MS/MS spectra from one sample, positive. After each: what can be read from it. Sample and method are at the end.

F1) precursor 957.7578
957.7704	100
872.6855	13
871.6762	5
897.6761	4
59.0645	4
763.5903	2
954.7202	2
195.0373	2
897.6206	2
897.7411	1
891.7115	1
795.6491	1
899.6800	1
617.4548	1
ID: Best ion formula, uncertain: C61H101N2O6+. This ion alone may not settle the call. Observed at 581 s.

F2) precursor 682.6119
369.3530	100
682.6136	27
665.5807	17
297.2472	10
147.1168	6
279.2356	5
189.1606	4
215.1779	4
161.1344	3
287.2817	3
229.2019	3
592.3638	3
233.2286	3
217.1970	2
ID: Probably CE 18:2;O, C45H76O3, as [M+NH4]+. A better scan would help confirm this. Confidence 0.79. Observed at 577 s.
Assigned peaks: 147.1168: C11H15+; 297.2472: C21H31N+•; 369.3530: C27H45+; 682.6136: C45H80NO3+ precursor

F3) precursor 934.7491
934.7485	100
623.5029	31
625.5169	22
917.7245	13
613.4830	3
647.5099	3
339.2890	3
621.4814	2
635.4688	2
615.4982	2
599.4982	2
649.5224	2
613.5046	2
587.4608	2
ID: Ion C59H100NO7+, likely [M+NH4]+ of C59H96O7; structure open. Class: Glycerolipids. Confidence 0.88. Observed at 574 s.
Assigned peaks: 339.2890: C21H39O3+; 613.4830: C39H65O5+; 613.5046: C36H69O7+; 615.4982: C39H67O5+; 623.5029: C41H67O4+; 635.4688: C41H63O5+; 649.5224: C43H69O4+; 917.7245: C59H97O7+ loss of NH3; 934.7485: C59H100NO7+ precursor

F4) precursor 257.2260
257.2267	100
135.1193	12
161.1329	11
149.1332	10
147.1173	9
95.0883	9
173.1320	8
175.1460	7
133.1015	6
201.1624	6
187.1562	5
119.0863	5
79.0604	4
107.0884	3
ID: The ion is C19H29+. Confidence 1.00. Observed at 643 s.
Assigned peaks: 119.0863: C9H11+; 133.1015: C10H13+; 147.1173: C11H15+; 149.1332: C11H17+; 161.1329: C12H17+ loss of C7H12; 173.1320: C13H17+ loss of C6H12; 257.2267: C19H29+ precursor
Chance of each structure: Androstane-3,17-diol, CC12CCC3C(CCC4CC(O)CCC43C)C1CCC2O as [M+H-2H2O]+ 0.16; CC12CCCC1C1CC=C3CC(O)CCC3(C)C1CC2 as [M+H-H2O]+ 0.09; CC12CCCC=C1CCC1C2CCC2(C)C(O)CCC12 as [M+H-H2O]+ 0.09; other 0.66

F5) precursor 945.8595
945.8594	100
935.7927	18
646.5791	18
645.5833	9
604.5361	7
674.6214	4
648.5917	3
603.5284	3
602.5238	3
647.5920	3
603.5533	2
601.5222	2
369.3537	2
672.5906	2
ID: Best ion formula, uncertain: C59H113N2O6+. This ion alone may not settle the call. Confidence 0.87. Observed at 652 s.
Assigned peaks: 369.3537: C27H45+; 601.5222: C39H69O4+; 646.5791: C41H76NO4+; 647.5920: C37H79N2O6+; 648.5917: C41H78NO4+; 945.8594: C59H113N2O6+ precursor

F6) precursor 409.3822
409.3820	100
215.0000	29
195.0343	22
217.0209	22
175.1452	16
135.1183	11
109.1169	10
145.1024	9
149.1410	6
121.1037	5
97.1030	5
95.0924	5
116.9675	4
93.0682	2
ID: By mass alone: 149.1410 C5H17N4O+, 145.1024 C11H13+. Observed at 609 s.

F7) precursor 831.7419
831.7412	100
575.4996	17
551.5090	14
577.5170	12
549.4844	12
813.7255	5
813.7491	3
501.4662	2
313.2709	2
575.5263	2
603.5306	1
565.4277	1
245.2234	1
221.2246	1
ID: Best ion formula, uncertain: C53H99O6+. This ion alone may not settle the call. Observed at 623 s.

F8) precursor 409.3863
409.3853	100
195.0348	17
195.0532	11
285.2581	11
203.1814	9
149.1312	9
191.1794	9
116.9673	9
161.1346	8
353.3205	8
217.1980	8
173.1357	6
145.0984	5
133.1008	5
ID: By mass alone: 133.1008 C10H13+. Observed at 594 s.

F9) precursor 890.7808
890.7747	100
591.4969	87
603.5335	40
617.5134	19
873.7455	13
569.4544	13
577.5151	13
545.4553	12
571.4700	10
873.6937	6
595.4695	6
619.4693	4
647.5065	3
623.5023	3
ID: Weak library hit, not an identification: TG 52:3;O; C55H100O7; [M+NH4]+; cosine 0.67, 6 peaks. Observed at 576 s.

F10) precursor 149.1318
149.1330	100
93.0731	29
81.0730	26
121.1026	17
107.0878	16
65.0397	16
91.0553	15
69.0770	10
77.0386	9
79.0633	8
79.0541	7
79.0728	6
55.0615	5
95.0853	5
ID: The ion is C11H17+. A better scan would help confirm this. Observed at 642 s.

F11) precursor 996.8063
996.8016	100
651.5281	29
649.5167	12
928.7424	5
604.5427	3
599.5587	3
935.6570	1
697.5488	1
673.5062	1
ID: Best ion formula, uncertain: C65H106NO6+. A better scan would help confirm this. Observed at 611 s.

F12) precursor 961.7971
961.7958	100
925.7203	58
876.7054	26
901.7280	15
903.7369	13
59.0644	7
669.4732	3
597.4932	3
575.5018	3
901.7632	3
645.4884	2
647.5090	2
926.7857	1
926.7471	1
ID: Best ion formula, uncertain: C61H105N2O6+. This ion alone may not settle the call. Observed at 604 s.

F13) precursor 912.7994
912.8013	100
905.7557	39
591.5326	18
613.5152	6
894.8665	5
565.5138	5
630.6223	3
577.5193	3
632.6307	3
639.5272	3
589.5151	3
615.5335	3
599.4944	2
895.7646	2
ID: The ion is C58H106NO6+. A better scan would help confirm this. Observed at 631 s.

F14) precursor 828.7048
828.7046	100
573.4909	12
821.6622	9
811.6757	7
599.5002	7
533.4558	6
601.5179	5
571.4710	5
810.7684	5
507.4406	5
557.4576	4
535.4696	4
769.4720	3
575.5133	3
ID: Best ion formula, uncertain: C52H94NO6+. Observed at 580 s.

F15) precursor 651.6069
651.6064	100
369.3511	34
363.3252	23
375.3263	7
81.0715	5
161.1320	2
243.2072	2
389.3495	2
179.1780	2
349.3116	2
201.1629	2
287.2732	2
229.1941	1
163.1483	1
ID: A weak lead: CE 18:1, C45H78O2, [M+H]+. Confidence 0.59. Observed at 653 s.
Assigned peaks: 161.1320: C12H17+; 163.1483: C12H19+; 287.2732: C21H35+; 349.3116: C23H41O2+; 363.3252: C24H43O2+; 369.3511: C27H45+; 375.3263: C25H43O2+; 651.6064: C45H79O2+ precursor

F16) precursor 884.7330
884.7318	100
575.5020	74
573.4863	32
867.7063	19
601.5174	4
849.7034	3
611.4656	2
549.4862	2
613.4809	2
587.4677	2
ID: Best ion formula, uncertain: C55H98NO7+. Observed at 573 s.
Assigned peaks: 573.4863: C37H65O4+; 575.5020: C37H67O4+; 601.5174: C39H69O4+; 849.7034: C55H93O6+ loss of H2O + NH3; 867.7063: C55H95O7+ loss of NH3; 884.7318: C55H98NO7+ precursor

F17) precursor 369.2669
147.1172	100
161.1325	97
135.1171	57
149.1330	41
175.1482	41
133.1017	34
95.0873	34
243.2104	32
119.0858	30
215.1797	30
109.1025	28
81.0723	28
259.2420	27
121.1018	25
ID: By mass alone: 161.1325 C12H17+, 149.1330 C11H17+, 147.1172 C11H15+, 135.1171 C10H15+, 133.1017 C10H13+, 121.1018 C9H13+, 119.0858 C9H11+. Observed at 658 s.

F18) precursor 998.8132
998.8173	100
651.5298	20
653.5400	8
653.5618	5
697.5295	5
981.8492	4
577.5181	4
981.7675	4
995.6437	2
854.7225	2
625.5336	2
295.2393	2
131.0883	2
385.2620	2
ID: The ion is C65H108NO6+. Observed at 619 s.

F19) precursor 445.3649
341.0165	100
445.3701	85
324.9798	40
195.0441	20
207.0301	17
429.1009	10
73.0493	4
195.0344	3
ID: Likely siloxane background ion. Confidence 0.95. Observed at 653 s.

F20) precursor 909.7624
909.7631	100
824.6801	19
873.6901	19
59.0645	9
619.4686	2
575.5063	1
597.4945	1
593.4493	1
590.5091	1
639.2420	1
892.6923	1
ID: Best ion formula, uncertain: C57H101N2O6+. This ion alone may not settle the call. Observed at 591 s.

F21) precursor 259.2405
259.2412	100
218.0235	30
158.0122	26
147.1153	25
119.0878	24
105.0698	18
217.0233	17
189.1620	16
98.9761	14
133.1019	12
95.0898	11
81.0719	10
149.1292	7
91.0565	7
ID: Best ion formula, uncertain: C19H31+. A better scan would help confirm this. Observed at 657 s.

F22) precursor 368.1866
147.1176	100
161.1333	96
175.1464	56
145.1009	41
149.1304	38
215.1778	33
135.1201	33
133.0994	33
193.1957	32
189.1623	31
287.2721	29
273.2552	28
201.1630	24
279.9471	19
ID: Best ion formula, uncertain: C22H26NO4+. A better scan would help confirm this. Observed at 652 s.

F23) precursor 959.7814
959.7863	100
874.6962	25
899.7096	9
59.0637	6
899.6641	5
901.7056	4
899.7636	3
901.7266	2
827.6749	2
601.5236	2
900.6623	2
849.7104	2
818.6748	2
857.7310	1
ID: Best ion formula, uncertain: C61H103N2O6+. This ion alone may not settle the call. Confidence 0.69. Observed at 594 s.
Assigned peaks: 827.6749: C59H87O2+; 874.6962: C56H92NO6+ loss of C5H11N; 899.7636: C59H99N2O4+ loss of C2H4O2; 901.7056: C57H93N2O6+ loss of C4H10; 901.7266: C59H97O6+ loss of C2H6N2; 959.7863: C61H103N2O6+ precursor

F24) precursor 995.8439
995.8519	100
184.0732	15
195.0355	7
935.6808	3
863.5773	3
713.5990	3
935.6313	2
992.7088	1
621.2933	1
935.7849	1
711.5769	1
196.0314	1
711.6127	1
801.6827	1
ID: Ion C59H116N2O7P+, likely [M]+ of C59H116N2O7P; structure open. A better scan would help confirm this. Confidence 0.74. Observed at 566 s.
Assigned peaks: 184.0732: C5H15NO4P+; 713.5990: C41H82N2O5P+; 801.6827: C46H94N2O6P+; 935.7849: C57H108O7P+ loss of C2H8N2; 995.8519: C59H116N2O7P+ precursor

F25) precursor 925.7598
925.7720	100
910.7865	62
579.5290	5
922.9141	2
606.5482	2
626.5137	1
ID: The ion is C57H106KO6+. This ion alone may not settle the call. Observed at 651 s.

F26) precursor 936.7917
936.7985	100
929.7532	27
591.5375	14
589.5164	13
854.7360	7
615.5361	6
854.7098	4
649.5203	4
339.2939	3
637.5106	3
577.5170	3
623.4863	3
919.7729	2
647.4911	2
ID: Best ion formula, uncertain: C60H104NO6+. What was isolated is the M+2 isotope of that ion. Observed at 621 s.

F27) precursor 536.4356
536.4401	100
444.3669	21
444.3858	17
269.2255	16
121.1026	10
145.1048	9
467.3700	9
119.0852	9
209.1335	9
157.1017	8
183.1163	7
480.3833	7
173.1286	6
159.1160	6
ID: By mass alone: 157.1017 C12H13+, 119.0852 C9H11+. Observed at 579 s.

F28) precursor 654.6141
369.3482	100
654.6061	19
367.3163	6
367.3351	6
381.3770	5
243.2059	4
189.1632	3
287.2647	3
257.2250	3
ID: Best ion formula, uncertain: C42H81NNaO2+. This ion alone may not settle the call. Confidence 0.55. Observed at 650 s.

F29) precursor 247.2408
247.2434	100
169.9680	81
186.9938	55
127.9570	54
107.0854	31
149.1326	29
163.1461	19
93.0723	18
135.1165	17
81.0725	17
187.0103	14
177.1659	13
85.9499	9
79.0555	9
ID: By mass alone: 149.1326 C11H17+, 135.1165 C10H15+, 107.0854 C8H11+. Observed at 657 s.

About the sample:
Species named by the depositors: Homo sapiens/Rattus norvegicus
Method: QTOF positive mode
Dataset: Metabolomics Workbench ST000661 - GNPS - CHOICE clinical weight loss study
